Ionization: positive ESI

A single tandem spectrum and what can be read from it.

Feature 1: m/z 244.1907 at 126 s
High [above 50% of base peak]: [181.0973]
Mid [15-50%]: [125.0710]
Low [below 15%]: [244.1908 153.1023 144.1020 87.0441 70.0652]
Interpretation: Fragments with one fitting formula: 144.1020 C7H14NO2+, 87.0441 C4H7O2+, 70.0652 C4H8N+.
